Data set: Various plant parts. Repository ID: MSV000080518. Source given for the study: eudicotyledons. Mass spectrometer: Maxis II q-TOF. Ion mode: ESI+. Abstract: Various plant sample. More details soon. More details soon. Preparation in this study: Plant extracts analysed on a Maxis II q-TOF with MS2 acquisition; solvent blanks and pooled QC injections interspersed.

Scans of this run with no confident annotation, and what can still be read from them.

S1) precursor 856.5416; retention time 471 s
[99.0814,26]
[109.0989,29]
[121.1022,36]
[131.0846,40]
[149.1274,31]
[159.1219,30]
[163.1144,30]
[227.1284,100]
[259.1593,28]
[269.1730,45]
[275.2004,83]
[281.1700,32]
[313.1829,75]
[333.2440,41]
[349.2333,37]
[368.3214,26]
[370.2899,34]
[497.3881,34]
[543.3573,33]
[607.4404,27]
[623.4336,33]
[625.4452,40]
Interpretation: Unknown.

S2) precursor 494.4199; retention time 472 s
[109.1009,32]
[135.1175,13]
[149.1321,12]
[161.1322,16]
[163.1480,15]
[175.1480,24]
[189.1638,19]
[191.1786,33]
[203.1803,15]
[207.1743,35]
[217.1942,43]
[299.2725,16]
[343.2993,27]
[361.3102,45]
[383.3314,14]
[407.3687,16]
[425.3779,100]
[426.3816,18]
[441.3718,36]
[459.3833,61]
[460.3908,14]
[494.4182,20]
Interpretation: Ion C30H56NO4+, likely [M+NH4]+ of C30H52O4; structure open. Likely class: Prenol lipids. (p = 0.99).
Assigned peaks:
494.4182 = precursor
459.3833 = C30H51O3+
441.3718 = C30H49O2+
383.3314 = C27H43O+
361.3102 = C24H41O2+
217.1942 = C16H25+
207.1743 = C14H23O+
203.1803 = C15H23+
191.1786 = C14H23+
189.1638 = C14H21+
109.1009 = C8H13+

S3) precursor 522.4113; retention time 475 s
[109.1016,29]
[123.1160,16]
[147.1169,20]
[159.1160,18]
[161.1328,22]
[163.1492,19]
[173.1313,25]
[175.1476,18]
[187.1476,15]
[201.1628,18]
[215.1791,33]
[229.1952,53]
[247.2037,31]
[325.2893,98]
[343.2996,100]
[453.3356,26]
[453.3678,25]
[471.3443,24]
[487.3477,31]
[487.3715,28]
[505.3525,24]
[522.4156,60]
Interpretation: Ion formula probably C31H56NO5+. This scan alone may not settle the call. (p = 0.74).
Assigned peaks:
522.4156 = precursor
487.3715 = C31H51O4+
343.2996 = C24H39O+
247.2037 = C17H27O+
229.1952 = C17H25+
215.1791 = C16H23+
201.1628 = C15H21+
187.1476 = C14H19+
173.1313 = C13H17+
109.1016 = C8H13+

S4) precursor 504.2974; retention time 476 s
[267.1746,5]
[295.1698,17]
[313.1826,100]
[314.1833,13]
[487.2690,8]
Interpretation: Ion formula probably C28H42NO7+. Another ion of the same compound would help confirm this. (p = 0.56).
Assigned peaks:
487.2690 = C28H39O7+
313.1826 = C20H25O3+
295.1698 = C20H23O2+
267.1746 = C19H23O+

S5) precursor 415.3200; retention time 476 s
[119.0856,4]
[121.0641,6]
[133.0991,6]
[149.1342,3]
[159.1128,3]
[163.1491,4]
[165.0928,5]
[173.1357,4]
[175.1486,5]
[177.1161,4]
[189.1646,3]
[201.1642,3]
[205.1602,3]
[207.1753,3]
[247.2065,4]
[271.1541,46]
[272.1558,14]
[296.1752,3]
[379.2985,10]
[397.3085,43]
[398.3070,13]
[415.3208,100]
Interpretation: Composition C27H43O3+; not identified further.

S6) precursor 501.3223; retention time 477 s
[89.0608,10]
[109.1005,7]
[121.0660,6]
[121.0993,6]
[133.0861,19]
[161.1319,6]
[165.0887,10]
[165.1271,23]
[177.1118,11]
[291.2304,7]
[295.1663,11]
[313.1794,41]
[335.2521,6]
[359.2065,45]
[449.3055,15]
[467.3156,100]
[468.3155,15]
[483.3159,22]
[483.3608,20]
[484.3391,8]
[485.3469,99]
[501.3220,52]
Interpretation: Ion formula probably C30H45O6+. This scan alone may not settle the call.

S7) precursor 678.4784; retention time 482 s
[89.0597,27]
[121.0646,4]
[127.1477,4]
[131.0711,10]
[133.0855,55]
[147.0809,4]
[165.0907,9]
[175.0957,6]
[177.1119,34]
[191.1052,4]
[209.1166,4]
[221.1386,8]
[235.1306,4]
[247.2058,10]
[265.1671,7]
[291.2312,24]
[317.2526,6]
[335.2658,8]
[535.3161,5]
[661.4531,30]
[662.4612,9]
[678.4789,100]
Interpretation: Tentatively CCCCCCCCCc1ccc(OCCOCCOCCOCCOCCOCCOCCOCCOCCOCCO)cc1 or a related isomer (C35H64O11, [M+NH4]+). (p = 0.50).
Assigned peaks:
678.4789 = precursor
661.4531 = C35H65O11+
535.3161 = C26H47O11+
291.2312 = C19H31O2+
247.2058 = C17H27O+
235.1306 = C14H19O3+
221.1386 = C10H21O5+
209.1166 = C12H17O3+
191.1052 = C12H15O2+
177.1119 = C8H17O4+
175.0957 = C8H15O4+
165.0907 = C10H13O2+
147.0809 = C10H11O+
131.0711 = C6H11O3+
127.1477 = C9H19+
121.0646 = C8H9O+
89.0597 = C4H9O2+
Ranked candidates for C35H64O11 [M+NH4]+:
0.27 CCCCCCCCCc1ccc(OCCOCCOCCOCCOCCOCCOCCOCCOCCOCCO)cc1
0.16 CCCCCCC(C)(C)c1ccc(OCCOCCOCCOCCOCCOCCOCCOCCOCCOCCO)cc1
0.04 CC(C)CC(C)CC(C)c1ccc(OCCOCCOCCOCCOCCOCCOCCOCCOCCOCCO)cc1
0.53 something else

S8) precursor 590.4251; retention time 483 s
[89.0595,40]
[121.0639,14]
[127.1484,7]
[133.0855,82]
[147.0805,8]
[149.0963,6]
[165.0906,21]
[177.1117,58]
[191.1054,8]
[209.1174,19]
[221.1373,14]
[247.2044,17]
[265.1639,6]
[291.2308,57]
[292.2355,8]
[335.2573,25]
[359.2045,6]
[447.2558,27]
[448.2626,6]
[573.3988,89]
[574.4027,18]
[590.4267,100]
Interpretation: Tentatively CCCCCCCCCc1ccc(OCCOCCOCCOCCOCCOCCOCCOCCO)cc1 or a related isomer (C31H56O9, [M+NH4]+). (p = 0.50).
Assigned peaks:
590.4267 = precursor
573.3988 = C31H57O9+
447.2558 = C22H39O9+
359.2045 = C18H31O7+
291.2308 = C19H31O2+
265.1639 = C12H25O6+
247.2044 = C17H27O+
209.1174 = C12H17O3+
191.1054 = C12H15O2+
165.0906 = C10H13O2+
149.0963 = C10H13O+
147.0805 = C10H11O+
127.1484 = C9H19+
121.0639 = C8H9O+
Ranked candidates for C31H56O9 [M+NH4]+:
0.19 CCCCCCC(C)(C)c1ccc(OCCOCCOCCOCCOCCOCCOCCOCCO)cc1
0.18 CCCCCCCCCc1ccc(OCCOCCOCCOCCOCCOCCOCCOCCO)cc1
0.63 something else

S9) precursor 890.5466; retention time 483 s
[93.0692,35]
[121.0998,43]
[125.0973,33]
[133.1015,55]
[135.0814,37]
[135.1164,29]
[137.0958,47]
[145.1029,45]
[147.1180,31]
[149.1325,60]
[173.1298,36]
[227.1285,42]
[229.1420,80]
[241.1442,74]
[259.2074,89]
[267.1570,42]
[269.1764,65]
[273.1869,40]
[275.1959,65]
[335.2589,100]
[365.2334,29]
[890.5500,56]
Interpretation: Ion formula probably C45H80NO16+. This scan alone may not settle the call. (p = 0.72).
Assigned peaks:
890.5500 = precursor
365.2334 = C21H33O5+
335.2589 = C21H35O3+
273.1869 = C18H25O2+
267.1570 = C15H23O4+
259.2074 = C18H27O+
241.1442 = C13H21O4+
229.1420 = C12H21O4+
227.1285 = C12H19O4+
137.0958 = C9H13O+
135.0814 = C9H11O+
125.0973 = C8H13O+
93.0692 = C7H9+

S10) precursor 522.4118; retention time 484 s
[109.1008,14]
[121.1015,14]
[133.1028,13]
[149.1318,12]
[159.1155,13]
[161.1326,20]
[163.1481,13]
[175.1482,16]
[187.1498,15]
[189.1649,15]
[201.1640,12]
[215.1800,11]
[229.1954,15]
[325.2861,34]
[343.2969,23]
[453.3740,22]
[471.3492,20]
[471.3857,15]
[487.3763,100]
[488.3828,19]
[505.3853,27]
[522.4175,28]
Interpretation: Ion formula probably C31H56NO5+. This scan alone may not settle the call. (p = 0.68).
Assigned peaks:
522.4175 = precursor
505.3853 = C31H53O5+
487.3763 = C31H51O4+
343.2969 = C24H39O+
229.1954 = C17H25+
215.1800 = C16H23+
201.1640 = C15H21+
189.1649 = C14H21+
187.1498 = C14H19+
109.1008 = C8H13+

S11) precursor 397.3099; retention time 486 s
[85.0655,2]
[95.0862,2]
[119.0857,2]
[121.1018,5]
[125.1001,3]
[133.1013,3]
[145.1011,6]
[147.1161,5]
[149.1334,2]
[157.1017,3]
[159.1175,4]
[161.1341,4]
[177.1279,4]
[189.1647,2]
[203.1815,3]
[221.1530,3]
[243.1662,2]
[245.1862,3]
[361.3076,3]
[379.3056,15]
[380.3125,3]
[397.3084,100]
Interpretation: Ion formula probably C27H41O2+. (p = 0.87).
Assigned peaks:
397.3084 = precursor
221.1530 = C14H21O2+
189.1647 = C14H21+
177.1279 = C12H17O+
157.1017 = C12H13+
145.1011 = C11H13+
119.0857 = C9H11+
95.0862 = C7H11+
85.0655 = C5H9O+

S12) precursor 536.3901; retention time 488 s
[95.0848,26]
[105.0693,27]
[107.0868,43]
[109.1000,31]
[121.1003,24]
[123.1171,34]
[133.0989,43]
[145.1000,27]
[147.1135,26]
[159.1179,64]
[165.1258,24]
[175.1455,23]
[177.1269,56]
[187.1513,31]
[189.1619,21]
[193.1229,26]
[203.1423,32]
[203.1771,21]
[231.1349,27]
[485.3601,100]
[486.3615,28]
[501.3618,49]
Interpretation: Ion formula probably C31H54NO6+. This scan alone may not settle the call. (p = 0.72).
Assigned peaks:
501.3618 = C31H49O5+
231.1349 = C15H19O2+
203.1771 = C15H23+
203.1423 = C14H19O+
193.1229 = C12H17O2+
189.1619 = C14H21+
177.1269 = C12H17O+
165.1258 = C11H17O+
145.1000 = C11H13+
109.1000 = C8H13+
107.0868 = C8H11+
105.0693 = C8H9+
95.0848 = C7H11+

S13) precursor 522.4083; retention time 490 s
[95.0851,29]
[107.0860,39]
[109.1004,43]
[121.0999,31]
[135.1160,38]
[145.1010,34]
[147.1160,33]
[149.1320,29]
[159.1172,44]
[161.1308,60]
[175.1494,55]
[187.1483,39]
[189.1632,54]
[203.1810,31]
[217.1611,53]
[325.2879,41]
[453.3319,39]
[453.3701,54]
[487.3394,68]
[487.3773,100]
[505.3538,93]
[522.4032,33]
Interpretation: Ion formula probably C31H56NO5+. This scan alone may not settle the call. (p = 0.65).
Assigned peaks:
487.3773 = C31H51O4+
203.1810 = C15H23+
189.1632 = C14H21+
187.1483 = C14H19+
145.1010 = C11H13+
109.1004 = C8H13+
107.0860 = C8H11+
95.0851 = C7H11+

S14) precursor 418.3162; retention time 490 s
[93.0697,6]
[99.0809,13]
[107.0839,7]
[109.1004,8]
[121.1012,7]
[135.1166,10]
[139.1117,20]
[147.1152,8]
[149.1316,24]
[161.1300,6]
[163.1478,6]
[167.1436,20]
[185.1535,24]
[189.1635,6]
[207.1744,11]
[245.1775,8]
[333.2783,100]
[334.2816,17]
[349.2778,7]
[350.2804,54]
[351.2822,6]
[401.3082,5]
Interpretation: Tentative formulas, best first: C22H44NO6+ (score 0.45, explains 88%).

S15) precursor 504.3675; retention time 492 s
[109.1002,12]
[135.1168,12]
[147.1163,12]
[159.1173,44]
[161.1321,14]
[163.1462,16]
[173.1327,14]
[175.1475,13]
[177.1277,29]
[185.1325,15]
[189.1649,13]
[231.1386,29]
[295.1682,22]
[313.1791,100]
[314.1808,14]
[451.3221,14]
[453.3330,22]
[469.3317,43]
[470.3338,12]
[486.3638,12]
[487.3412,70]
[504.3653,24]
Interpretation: Ion C30H50NO5+, likely [M+NH4]+ of C30H46O5; structure open. (p = 0.82).
Assigned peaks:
504.3653 = precursor
487.3412 = C30H47O5+
469.3317 = C30H45O4+
451.3221 = C30H43O3+
231.1386 = C15H19O2+
189.1649 = C14H21+
185.1325 = C14H17+
177.1277 = C12H17O+
173.1327 = C13H17+
109.1002 = C8H13+
